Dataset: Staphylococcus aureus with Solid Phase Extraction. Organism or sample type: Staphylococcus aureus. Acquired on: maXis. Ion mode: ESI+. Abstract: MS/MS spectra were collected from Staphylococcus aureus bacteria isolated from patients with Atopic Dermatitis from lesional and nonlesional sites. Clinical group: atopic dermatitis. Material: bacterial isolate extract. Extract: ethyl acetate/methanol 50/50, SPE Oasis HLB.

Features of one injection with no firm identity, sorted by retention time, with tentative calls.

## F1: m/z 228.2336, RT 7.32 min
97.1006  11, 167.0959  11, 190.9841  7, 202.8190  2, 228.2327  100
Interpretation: Best ion formula, uncertain: C14H30NO+. This scan alone may not settle the call.

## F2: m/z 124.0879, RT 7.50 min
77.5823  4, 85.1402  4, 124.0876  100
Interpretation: Best ion formula, uncertain: C6H10N3+. This scan alone may not settle the call.

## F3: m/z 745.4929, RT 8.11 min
95.0751  5, 195.0030  90, 197.0099  6, 362.9478  5, 401.2115  5, 475.2328  7, 551.3412  6, 551.5068  16 C35H67O4+, 552.5032  8, 745.4960  100 C38H75NaO10P+ (precursor)
Interpretation: Ion C38H75NaO10P+, likely [M+Na]+ of C38H75O10P; structure open.

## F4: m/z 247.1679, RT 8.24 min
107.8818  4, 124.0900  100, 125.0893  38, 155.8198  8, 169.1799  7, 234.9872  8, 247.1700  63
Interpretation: Best ion formula, uncertain: C16H23O2+. This scan alone may not settle the call. Some main peaks are unassigned, so the spectrum may be mixed.

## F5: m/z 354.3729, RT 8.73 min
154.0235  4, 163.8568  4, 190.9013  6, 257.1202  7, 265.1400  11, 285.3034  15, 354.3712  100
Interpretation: Best ion formula, uncertain: C23H48NO+. This scan alone may not settle the call.

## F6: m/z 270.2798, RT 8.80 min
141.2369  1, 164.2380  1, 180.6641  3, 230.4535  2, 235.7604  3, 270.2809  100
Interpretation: Best ion formula, uncertain: C17H36NO+. Possibly formed in the source.

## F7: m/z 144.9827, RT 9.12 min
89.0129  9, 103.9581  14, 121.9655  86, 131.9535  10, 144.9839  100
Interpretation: The ion is C5H2N2NaS+. Some main peaks are unassigned, so the spectrum may be mixed.

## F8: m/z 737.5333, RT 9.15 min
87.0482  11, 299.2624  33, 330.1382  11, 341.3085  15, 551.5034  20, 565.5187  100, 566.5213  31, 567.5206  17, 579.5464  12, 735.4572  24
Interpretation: Ion C39H78O10P+, likely [M+H]+ of C39H77O10P; structure open.

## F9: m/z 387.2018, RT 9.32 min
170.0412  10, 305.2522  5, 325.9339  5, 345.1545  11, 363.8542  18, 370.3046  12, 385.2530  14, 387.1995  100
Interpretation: Best ion formula, uncertain: C20H27N4O4+.

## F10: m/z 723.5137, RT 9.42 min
299.2618  15, 495.2595  17, 551.1967  8, 551.3221  11, 551.5049  100 C35H67O4+, 552.5119  34, 553.5076  8, 663.4575  15 C35H68O9P+ loss of C3H8O, 664.4600  11, 685.4231  14
Interpretation: Ion C38H76O10P+, likely [M+H]+ of C38H75O10P; structure open.

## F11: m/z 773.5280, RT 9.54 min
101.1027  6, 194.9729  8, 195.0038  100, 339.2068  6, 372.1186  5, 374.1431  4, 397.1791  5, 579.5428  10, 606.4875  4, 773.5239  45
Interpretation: Ion C40H79NaO10P+, likely [M+Na]+ of C40H79O10P; structure open.
